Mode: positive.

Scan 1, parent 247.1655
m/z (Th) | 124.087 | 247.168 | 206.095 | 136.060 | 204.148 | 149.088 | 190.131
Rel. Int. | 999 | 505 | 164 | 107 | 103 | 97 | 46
annotation | C6H10N3+ loss of C6H9N3 | C12H19N6+ precursor | - | - | - | - | -
Call: Ion formula probably C12H19N6+. A better scan would help confirm this. (p = 0.84). Observed at 8.6 min.

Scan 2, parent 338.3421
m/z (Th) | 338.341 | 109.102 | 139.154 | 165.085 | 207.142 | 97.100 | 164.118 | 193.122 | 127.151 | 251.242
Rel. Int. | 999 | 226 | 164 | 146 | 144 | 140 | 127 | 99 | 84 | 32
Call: Ion formula probably C22H44NO+. Observed at 8.6 min.

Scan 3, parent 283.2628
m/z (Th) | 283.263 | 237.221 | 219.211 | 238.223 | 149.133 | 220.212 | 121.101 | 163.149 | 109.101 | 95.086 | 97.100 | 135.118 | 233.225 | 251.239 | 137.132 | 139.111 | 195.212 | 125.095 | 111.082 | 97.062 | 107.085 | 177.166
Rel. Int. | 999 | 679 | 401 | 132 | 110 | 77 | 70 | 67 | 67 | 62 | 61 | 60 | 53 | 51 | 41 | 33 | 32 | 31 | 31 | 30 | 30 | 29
annotation | C18H35O2+ precursor | C16H29O+ loss of C2H6O | C16H27+ loss of C2H8O2 | - | C11H17+ loss of C7H18O2 | - | C9H13+ loss of C9H22O2 | - | C8H13+ loss of C10H22O2 | C7H11+ loss of C11H24O2 | C7H13+ loss of C11H22O2 | - | C17H29+ loss of CH6O2 | - | C10H17+ loss of C8H18O2 | C9H15O+ loss of C9H20O | C14H27+ loss of C4H8O2 | C8H13O+ loss of C10H22O | - | - | C8H11+ loss of C10H24O2 | -
Call: Likely formula C18H34O2 ([M+H]+, ion C18H35O2+). Likely class: Fatty Acyls. (p = 0.88). Observed at 8.4 min.

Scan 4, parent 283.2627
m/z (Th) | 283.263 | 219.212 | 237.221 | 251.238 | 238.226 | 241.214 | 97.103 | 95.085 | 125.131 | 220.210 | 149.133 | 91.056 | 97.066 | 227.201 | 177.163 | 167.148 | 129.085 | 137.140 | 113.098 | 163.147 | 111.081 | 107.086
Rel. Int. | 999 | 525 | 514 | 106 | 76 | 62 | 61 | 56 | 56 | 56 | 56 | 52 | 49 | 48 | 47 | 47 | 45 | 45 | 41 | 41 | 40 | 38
annotation | C18H35O2+ precursor | C16H27+ loss of C2H8O2 | C16H29O+ loss of C2H6O | C17H31O+ loss of CH4O | - | - | - | C7H11+ loss of C11H24O2 | C9H17+ loss of C9H18O2 | - | C11H17+ loss of C7H18O2 | - | - | C14H27O2+ loss of C4H8 | - | - | - | - | - | - | C7H11O+ loss of C11H24O | C8H11+ loss of C10H24O2
Call: Likely formula C18H34O2 ([M+H]+, ion C18H35O2+). Likely class: Fatty Acyls. (p = 0.84). Observed at 8.4 min.

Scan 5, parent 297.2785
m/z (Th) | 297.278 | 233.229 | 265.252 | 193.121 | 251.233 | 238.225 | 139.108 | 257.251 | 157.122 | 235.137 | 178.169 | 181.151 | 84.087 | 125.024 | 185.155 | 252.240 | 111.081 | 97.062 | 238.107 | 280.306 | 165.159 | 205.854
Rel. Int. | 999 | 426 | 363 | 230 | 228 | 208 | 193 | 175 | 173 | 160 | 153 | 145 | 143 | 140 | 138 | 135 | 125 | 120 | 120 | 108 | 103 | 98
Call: Ion formula probably C19H37O2+. Much of the strong signal is not assigned to this ion. Observed at 8.6 min.

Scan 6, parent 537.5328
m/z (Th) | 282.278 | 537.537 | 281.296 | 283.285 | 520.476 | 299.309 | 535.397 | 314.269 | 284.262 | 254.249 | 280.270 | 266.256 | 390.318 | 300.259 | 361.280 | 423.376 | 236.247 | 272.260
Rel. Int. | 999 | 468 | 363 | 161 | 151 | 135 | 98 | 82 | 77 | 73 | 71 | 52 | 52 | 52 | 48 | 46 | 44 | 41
annotation | C18H36NO+ | C34H69N2O2+ precursor | C18H37N2+ | - | - | - | - | - | - | C16H32NO+ | - | - | - | - | - | - | - | C16H34NO2+
Call: Likely formula C34H68N2O2 ([M+H]+, ion C34H69N2O2+). A better scan would help confirm this. (p = 0.76). Observed at 8.4 min.
Structure candidates for C34H68N2O2 [M+H]+, most likely first: N-[2-(hexadecanoylamino)ethyl]hexadecanamide, CCCCCCCCCCCCCCCC(=O)NCCNC(=O)CCCCCCCCCCCCCCC: 15%; 2-hexyl-N-[2-(2-hexyldecanoylamino)ethyl]decanamide, CCCCCCCCC(CCCCCC)C(=O)NCCNC(=O)C(CCCCCC)CCCCCCCC: 3%; something else: 82%

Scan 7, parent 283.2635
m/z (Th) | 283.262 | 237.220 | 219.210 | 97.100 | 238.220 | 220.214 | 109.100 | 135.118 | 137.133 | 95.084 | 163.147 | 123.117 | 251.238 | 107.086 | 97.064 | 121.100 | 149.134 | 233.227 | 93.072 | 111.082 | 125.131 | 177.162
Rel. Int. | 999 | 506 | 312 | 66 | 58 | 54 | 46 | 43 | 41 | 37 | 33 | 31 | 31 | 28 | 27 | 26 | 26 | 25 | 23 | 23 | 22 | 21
annotation | C18H35O2+ precursor | C16H29O+ loss of C2H6O | C16H27+ loss of C2H8O2 | C7H13+ loss of C11H22O2 | - | - | C8H13+ loss of C10H22O2 | C10H15+ loss of C8H20O2 | C10H17+ loss of C8H18O2 | C7H11+ loss of C11H24O2 | - | C9H15+ loss of C9H20O2 | C17H31O+ loss of CH4O | C8H11+ loss of C10H24O2 | C6H9O+ loss of C12H26O | C9H13+ loss of C9H22O2 | - | C17H29+ loss of CH6O2 | - | - | C9H17+ loss of C9H18O2 | -
Call: Likely formula C18H34O2 ([M+H]+, ion C18H35O2+). Likely class: Fatty Acyls. (p = 0.88). Observed at 8.4 min.

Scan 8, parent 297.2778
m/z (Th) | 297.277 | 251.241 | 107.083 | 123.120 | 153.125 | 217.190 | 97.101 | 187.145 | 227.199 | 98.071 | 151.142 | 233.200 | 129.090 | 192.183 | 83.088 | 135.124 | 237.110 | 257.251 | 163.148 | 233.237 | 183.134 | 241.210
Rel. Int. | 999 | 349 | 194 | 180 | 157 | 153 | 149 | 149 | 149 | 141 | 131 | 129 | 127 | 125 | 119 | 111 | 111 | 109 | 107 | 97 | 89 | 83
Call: Ion formula probably C19H37O2+. Much of the strong signal is not assigned to this ion. Observed at 8.6 min.

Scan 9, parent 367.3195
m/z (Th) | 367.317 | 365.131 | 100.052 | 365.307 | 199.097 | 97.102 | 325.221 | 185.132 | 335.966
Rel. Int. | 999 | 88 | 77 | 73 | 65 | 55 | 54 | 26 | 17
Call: Ion formula probably C21H44NaO3+. Another ion of the same compound would help confirm this. Observed at 8.2 min.

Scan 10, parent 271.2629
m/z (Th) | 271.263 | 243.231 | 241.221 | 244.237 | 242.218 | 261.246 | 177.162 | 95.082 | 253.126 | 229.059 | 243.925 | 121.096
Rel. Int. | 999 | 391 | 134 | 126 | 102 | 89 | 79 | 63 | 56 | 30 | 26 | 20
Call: Ion formula C17H35O2+; adduct and structure open. A better scan would help confirm this. Observed at 8.5 min.

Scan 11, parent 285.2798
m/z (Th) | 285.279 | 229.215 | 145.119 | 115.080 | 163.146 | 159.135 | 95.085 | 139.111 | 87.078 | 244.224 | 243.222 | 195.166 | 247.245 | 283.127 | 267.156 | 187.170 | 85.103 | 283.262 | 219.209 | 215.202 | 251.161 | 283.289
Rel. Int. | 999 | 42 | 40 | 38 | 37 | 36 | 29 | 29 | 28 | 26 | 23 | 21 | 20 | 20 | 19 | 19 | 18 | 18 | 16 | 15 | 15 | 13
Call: Ion formula probably C18H37O2+. Observed at 8.2 min.

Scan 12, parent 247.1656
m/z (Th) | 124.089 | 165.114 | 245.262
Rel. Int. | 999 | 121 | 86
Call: Ion formula C12H19N6+; adduct and structure open. A better scan would help confirm this. Much of the strong signal is not assigned to this ion. Observed at 8.6 min.

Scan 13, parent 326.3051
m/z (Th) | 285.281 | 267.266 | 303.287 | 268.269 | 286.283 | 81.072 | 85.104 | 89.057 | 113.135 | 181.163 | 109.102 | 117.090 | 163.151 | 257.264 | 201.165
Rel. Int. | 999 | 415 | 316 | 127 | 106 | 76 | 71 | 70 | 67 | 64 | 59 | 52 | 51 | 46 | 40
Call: Ion formula C20H40NO2+; adduct and structure open. A better scan would help confirm this. Observed at 8.2 min.

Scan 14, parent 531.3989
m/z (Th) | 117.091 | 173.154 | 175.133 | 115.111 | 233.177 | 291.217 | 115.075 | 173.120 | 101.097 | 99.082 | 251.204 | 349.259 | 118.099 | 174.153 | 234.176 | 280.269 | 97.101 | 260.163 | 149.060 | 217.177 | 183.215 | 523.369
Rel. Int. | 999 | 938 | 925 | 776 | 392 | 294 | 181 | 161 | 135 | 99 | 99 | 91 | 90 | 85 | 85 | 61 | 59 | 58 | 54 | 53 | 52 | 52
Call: Fragments with one fitting formula: 101.097 C6H13O+, 97.101 C7H13+. No confident formula. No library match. Observed at 8.6 min.

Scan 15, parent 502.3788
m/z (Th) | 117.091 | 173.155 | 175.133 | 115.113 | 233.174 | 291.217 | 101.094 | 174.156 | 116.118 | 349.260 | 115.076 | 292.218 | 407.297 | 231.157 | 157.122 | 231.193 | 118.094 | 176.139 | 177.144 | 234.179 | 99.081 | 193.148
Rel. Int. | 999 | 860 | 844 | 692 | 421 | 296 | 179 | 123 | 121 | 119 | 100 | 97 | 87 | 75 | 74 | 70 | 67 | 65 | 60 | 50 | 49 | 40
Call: Fragments with one fitting formula: 115.113 C7H15O+, 115.076 C6H11O2+. No confident formula. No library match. Observed at 8.3 min.

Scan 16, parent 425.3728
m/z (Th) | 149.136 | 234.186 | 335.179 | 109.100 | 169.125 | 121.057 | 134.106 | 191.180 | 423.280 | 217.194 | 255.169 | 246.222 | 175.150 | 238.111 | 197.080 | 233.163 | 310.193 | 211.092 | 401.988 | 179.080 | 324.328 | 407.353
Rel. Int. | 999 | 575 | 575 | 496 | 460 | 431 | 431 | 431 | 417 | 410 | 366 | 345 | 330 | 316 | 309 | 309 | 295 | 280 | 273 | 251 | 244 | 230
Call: Ion formula probably C25H49N2O3+. A better scan would help confirm this. Observed at 8.6 min.

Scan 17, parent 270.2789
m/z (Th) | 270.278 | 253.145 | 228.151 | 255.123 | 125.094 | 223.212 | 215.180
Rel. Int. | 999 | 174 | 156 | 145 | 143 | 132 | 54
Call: Ion formula probably C17H36NO+. A better scan would help confirm this. Observed at 8.6 min.

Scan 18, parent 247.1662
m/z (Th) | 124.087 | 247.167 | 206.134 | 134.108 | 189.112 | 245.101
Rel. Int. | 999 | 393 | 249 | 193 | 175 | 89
annotation | C6H10N3+ loss of C6H9N3 | C12H19N6+ precursor | - | - | C10H13N4+ loss of C2H6N2 | -
Call: Ion formula probably C12H19N6+. A better scan would help confirm this. (p = 0.79). Observed at 8.6 min.

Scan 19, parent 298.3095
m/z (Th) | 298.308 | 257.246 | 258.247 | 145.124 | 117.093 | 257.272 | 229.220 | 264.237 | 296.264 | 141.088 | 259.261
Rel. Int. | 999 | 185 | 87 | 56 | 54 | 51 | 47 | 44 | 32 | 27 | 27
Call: Likely formula C19H39NO ([M+H]+, ion C19H40NO+). Observed at 8.3 min.

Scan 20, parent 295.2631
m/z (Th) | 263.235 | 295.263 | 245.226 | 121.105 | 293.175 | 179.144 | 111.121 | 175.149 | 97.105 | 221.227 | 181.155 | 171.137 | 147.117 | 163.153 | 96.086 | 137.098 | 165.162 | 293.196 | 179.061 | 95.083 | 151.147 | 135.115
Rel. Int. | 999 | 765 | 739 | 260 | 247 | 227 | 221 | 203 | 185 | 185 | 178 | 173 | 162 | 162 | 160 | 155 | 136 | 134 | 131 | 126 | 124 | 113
annotation | C18H31O+ loss of CH4O | C19H35O2+ precursor | C18H29+ loss of CH6O2 | - | - | C12H19O+ loss of C7H16O | - | - | - | C16H29+ loss of C3H6O2 | - | C10H19O2+ loss of C9H16 | C11H15+ loss of C8H20O2 | - | - | - | C12H21+ loss of C7H14O2 | - | - | - | C11H19+ loss of C8H16O2 | -
Call: Likely formula C19H34O2 ([M+H]+, ion C19H35O2+). Likely class: Fatty Acyls. (p = 0.98). Observed at 8.4 min.

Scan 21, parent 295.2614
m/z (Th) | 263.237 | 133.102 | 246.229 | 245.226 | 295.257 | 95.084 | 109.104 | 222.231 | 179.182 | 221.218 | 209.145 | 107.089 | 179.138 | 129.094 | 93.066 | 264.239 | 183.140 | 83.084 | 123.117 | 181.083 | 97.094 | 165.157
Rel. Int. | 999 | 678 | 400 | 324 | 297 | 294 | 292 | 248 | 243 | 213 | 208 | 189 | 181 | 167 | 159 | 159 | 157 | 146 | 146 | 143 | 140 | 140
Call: Ion formula probably C19H35O2+. Observed at 8.3 min.

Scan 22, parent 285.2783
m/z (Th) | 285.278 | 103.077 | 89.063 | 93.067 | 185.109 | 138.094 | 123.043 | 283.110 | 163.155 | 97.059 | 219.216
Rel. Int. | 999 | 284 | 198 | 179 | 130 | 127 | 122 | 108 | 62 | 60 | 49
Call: Ion formula C18H37O2+; adduct and structure open. Observed at 8.2 min.

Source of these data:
Organism or sample type: Homo sapiens
Mass spectrometer: maXis
Study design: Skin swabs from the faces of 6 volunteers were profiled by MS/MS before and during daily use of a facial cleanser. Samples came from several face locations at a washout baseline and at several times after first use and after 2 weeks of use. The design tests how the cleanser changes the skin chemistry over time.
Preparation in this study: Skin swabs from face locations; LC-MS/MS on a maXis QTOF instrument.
This injection: treatment: Colgate facial cleanser; time: day 14, 0 hours after use; material: facial skin swab
Study: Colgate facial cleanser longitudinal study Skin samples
